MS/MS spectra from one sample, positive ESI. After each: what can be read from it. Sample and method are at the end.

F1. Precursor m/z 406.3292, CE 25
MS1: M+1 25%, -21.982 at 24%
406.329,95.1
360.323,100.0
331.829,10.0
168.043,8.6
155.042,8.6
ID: Ion formula probably C23H45NNaO3+. A better scan would help confirm this. Elutes at 140 s.

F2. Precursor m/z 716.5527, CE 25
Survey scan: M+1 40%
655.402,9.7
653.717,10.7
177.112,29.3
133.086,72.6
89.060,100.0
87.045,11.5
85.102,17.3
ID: [M+NH4]+ of C36H74O12; a weak lead is CCCCCCCCCCCCCCOCCOCCOCCOCCOCCOCCOCCOCCOCCOCCOCCO or something close to it. Class: Organooxygen compounds. Estimated probability 0.67. Elutes at 140 s.
Peaks:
  m/z 177.112 C8H17O4+
  m/z 133.086 C6H13O3+
  m/z 89.060 C4H9O2+
  m/z 87.045 C4H7O2+
  m/z 85.102 C6H13+
Ranked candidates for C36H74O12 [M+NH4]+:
  CCCCCCCCCCCCCCOCCOCCOCCOCCOCCOCCOCCOCCOCCOCCOCCO 67%
  not listed 33%

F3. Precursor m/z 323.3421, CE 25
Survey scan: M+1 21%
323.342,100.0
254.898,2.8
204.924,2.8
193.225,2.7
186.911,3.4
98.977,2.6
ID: Composition C21H43N2+; not identified further. This ion alone may not settle the call. Elutes at 140 s.

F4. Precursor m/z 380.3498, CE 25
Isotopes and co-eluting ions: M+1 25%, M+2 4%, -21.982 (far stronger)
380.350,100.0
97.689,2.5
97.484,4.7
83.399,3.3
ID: Composition C22H47NNaO2+; not identified further. This ion alone may not settle the call. Elutes at 141 s.

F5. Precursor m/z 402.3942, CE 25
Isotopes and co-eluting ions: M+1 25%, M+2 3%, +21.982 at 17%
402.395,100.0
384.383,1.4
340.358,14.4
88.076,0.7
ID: Composition C24H52NO3+; not identified further. Elutes at 142 s.

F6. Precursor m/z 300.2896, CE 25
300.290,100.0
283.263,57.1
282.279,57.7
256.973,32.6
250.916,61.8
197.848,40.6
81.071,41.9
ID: Composition C18H38NO2+; not identified further. The spectrum may be mixed. Elutes at 144 s.

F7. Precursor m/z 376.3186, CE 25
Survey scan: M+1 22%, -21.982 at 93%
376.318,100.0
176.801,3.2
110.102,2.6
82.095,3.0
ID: Composition C22H43NNaO2+; not identified further. This ion alone may not settle the call. Elutes at 144 s.

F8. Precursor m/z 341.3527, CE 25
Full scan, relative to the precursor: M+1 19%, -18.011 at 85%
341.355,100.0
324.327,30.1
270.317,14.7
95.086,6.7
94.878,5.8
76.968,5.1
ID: Composition C21H45N2O+; not identified further. Elutes at 144 s.

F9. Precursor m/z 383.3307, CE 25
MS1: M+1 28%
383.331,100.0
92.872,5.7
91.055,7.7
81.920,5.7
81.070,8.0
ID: Ion formula probably C27H43O+. Estimated probability 0.84. Elutes at 145 s.
Peaks:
  m/z 383.331 C27H43O+ precursor
  m/z 91.055 C7H7+
  m/z 81.070 C6H9+
Ranked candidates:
  CC(C)CCCC(C)C1CCC2C3C=CC4(OO)CC(O)CCC4(C)C3CCC12C as [M+H-2H2O]+ 24%
  CCCC=CC1CCC(C2CCC(c3ccc(COCCC)cc3)CC2)CC1 as [M+H]+ 5%
  C=CCC1CCC(C2CCC(c3ccc(COCCCCC)cc3)CC2)CC1 as [M+H]+ 4%
  not listed 67%

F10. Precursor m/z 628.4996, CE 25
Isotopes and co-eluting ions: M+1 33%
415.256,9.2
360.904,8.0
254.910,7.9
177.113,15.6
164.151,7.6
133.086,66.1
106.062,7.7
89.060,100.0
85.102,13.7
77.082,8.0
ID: [M+NH4]+ of C32H66O10; a weak lead is CCCCCCCCCCCCCCOCCOCCOCCOCCOCCOCCOCCOCCOCCO or something close to it. Class: Organooxygen compounds. Estimated probability 0.64. Elutes at 145 s.
Peaks:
  m/z 415.256 C18H39O10+
  m/z 177.113 C8H17O4+
  m/z 133.086 C6H13O3+
  m/z 89.060 C4H9O2+
  m/z 85.102 C6H13+
Ranked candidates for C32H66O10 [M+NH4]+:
  CCCCCCCCCCCCCCOCCOCCOCCOCCOCCOCCOCCOCCOCCO 64%
  not listed 36%

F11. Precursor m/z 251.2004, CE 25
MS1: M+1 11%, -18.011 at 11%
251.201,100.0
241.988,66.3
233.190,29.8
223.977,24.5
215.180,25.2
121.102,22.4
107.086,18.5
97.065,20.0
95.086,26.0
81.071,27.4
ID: Composition C16H27O2+; not identified further. Estimated probability 0.91. Elutes at 146 s.
Peaks:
  m/z 251.201 C16H27O2+ precursor
  m/z 233.190 C16H25O+ (loss of H2O)
  m/z 215.180 C16H23+ (loss of 2 H2O)
  m/z 121.102 C9H13+ (loss of C7H14O2)
  m/z 107.086 C8H11+ (loss of C8H16O2)
  m/z 97.065 C6H9O+ (loss of C10H18O)
  m/z 95.086 C7H11+ (loss of C9H16O2)
  m/z 81.071 C6H9+ (loss of C10H18O2)

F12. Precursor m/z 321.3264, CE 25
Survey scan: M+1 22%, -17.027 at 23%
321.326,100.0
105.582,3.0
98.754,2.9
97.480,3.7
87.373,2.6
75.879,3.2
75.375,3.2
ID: Ion formula probably C21H41N2+. A better scan would help confirm this. Elutes at 147 s.

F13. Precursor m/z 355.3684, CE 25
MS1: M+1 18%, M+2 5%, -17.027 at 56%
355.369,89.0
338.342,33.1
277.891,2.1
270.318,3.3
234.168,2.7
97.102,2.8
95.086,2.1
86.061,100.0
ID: C22H47N2O+; most likely C22H46N2O as [M+H]+. No structure assigned. Estimated probability 0.75. Elutes at 147 s.
Peaks:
  m/z 355.369 C22H47N2O+ precursor
  m/z 86.061 C4H8NO+
Ranked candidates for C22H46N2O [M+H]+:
  CCCCCCCCCCCCCCCCCCNCCCC(N)=O (in silico) 19%
  4-amino-N-octadecylbutanamide, CCCCCCCCCCCCCCCCCCNC(=O)CCCN 13%
  not listed 68%

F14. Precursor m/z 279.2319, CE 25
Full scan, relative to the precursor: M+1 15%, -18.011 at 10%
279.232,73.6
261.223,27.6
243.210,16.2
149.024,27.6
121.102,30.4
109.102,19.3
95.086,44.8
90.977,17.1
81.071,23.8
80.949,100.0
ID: Composition C18H31O2+; not identified further. A better scan would help confirm this. Elutes at 148 s.

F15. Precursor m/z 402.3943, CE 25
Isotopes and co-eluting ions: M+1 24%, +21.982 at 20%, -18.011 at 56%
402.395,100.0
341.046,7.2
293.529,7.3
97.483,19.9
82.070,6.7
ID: Ion formula probably C24H52NO3+. A better scan would help confirm this. Elutes at 149 s.

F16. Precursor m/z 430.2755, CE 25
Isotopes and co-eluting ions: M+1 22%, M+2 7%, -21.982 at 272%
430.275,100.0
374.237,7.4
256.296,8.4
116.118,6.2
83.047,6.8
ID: Composition C24H41NNaO2S+; not identified further. This ion alone may not settle the call. Elutes at 149 s.

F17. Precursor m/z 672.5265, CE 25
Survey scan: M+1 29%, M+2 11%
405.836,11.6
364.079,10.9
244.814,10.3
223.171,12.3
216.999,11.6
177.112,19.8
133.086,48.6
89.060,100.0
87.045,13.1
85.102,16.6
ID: [M+NH4]+ of C34H70O11; a weak lead is CCCCCCCCCCCCCCOCCOCCOCCOCCOCCOCCOCCOCCOCCOCCO or something close to it. Class: Organooxygen compounds. Estimated probability 0.64. Elutes at 150 s.
Peaks:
  m/z 223.171 C14H23O2+
  m/z 133.086 C6H13O3+
  m/z 89.060 C4H9O2+
  m/z 87.045 C4H7O2+
  m/z 85.102 C6H13+
Ranked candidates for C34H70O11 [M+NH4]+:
  CCCCCCCCCCCCCCOCCOCCOCCOCCOCCOCCOCCOCCOCCOCCO 64%
  not listed 36%

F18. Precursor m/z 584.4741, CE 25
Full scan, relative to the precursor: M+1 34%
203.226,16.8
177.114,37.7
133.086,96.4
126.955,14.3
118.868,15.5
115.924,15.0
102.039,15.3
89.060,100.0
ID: [M+NH4]+ of C30H62O9; a weak lead is CCCCCCCCCCCCCCOCCOCCOCCOCCOCCOCCOCCOCCO or something close to it. Class: Organooxygen compounds. Estimated probability 0.52. Elutes at 150 s.
Peaks:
  m/z 177.114 C8H17O4+
  m/z 133.086 C6H13O3+
  m/z 89.060 C4H9O2+
Ranked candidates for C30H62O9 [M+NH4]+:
  CCCCCCCCCCCCCCOCCOCCOCCOCCOCCOCCOCCOCCO 45%
  not listed 55%

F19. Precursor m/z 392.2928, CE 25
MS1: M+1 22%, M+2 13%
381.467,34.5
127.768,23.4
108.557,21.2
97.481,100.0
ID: Composition C22H43KNO2+; not identified further. This ion alone may not settle the call. Much of the strong signal is not assigned to this ion. Elutes at 151 s.

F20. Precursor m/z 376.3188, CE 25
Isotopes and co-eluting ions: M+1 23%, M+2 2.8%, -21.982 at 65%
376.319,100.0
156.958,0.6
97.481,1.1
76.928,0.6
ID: Composition C22H43NNaO2+; not identified further. This ion alone may not settle the call. Elutes at 152 s.

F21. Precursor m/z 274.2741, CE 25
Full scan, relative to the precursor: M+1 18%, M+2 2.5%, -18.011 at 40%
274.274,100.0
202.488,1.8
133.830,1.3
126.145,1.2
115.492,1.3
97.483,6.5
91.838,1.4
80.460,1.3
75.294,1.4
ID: Composition C16H36NO2+; not identified further. A better scan would help confirm this. Elutes at 152 s.

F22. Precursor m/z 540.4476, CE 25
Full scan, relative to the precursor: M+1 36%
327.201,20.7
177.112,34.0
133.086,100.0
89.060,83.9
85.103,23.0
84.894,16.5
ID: [M+NH4]+ of C28H58O8; a weak lead is CCCCCCCCCCCCCCOCCOCCOCCOCCOCCOCCOCCO or something close to it. Class: Organooxygen compounds. Estimated probability 0.59. Elutes at 152 s.
Peaks:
  m/z 85.103 C6H13+
Ranked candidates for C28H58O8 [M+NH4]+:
  CCCCCCCCCCCCCCOCCOCCOCCOCCOCCOCCOCCO 59%
  not listed 41%

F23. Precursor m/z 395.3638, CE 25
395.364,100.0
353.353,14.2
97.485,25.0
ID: Ion formula probably C24H47N2O2+. This ion alone may not settle the call. The spectrum may be mixed. Elutes at 153 s.

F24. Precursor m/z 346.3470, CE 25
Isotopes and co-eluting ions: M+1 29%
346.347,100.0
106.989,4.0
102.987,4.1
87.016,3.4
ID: Ion formula probably C24H44N+. A better scan would help confirm this. Elutes at 153 s.

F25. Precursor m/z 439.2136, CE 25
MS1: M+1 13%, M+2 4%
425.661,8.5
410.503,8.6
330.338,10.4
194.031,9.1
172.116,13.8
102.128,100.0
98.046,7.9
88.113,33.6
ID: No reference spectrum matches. No confident formula. Low-mass fragments fit 102.128 C6H16N+, 88.113 C5H14N+. Elutes at 156 s.

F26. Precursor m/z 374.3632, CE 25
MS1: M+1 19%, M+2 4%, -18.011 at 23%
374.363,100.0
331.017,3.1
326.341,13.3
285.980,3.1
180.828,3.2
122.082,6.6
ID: Ion formula probably C22H48NO3+. A better scan would help confirm this. Elutes at 156 s.

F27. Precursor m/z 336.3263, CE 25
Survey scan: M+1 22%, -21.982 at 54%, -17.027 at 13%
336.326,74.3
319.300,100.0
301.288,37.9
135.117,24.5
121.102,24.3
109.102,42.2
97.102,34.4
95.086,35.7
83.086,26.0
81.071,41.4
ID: Composition C22H42NO+; not identified further. Estimated probability 1.00. Elutes at 157 s.
Peaks:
  m/z 336.326 C22H42NO+ precursor
  m/z 135.117 C10H15+
  m/z 121.102 C9H13+
  m/z 109.102 C8H13+
  m/z 97.102 C7H13+
  m/z 95.086 C7H11+
  m/z 83.086 C6H11+
  m/z 81.071 C6H9+

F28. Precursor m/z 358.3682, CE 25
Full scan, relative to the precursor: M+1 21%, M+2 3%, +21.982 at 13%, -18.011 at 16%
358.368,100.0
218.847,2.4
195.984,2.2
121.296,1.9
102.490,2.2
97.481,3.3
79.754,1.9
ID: Composition C22H48NO2+; not identified further. A better scan would help confirm this. Elutes at 157 s.

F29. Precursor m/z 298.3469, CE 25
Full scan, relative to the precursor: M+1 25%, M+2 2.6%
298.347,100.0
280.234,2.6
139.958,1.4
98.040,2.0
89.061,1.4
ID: Ion formula probably C20H44N+. Elutes at 157 s.

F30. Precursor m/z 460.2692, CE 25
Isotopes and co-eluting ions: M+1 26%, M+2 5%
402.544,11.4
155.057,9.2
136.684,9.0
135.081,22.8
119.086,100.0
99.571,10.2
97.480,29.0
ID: Ion formula probably C26H38NO6+. Estimated probability 0.59. Elutes at 158 s.
Peaks:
  m/z 135.081 C9H11O+
  m/z 119.086 C9H11+
Ranked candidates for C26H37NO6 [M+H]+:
  Militarinone A, CCC(C)CC(C)C=C(C)C=CC=CC(=O)c1c(O)c(C2(O)CCC(O)CC2)cn(O)c1=O 11%
  not listed 89%

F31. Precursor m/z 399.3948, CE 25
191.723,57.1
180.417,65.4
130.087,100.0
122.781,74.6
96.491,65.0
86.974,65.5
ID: Composition C24H51N2O2+; not identified further. A better scan would help confirm this. The spectrum may be mixed. Elutes at 158 s.

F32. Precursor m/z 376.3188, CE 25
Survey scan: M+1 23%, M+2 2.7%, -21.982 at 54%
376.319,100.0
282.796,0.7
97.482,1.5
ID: Composition C22H43NNaO2+; not identified further. This ion alone may not settle the call. Elutes at 159 s.

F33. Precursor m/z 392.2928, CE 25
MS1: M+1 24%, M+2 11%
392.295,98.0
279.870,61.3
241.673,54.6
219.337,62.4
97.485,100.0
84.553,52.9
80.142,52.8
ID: Ion formula probably C22H43KNO2+. This ion alone may not settle the call. Much of the strong signal is not assigned to this ion. Elutes at 159 s.

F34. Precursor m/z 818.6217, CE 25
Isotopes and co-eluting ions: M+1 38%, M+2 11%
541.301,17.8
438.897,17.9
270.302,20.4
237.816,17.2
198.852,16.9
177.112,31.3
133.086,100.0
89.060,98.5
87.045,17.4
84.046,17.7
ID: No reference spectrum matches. No confident formula. Low-mass fragments fit 89.060 C4H9O2+, 87.045 C4H7O2+. Elutes at 161 s.

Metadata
Species: Homo sapiens
Acquired on: Thermo Q Exactive Orbitrap
This injection: blank injection
Extract: methanol-chloroform lipid extraction
Material: renal cancer cells
Genotype: control shRNA (shNC)
Method: positive ion mode
Strain: RCC4
Medium: DMEM with 10% fetal bovine serum
Project: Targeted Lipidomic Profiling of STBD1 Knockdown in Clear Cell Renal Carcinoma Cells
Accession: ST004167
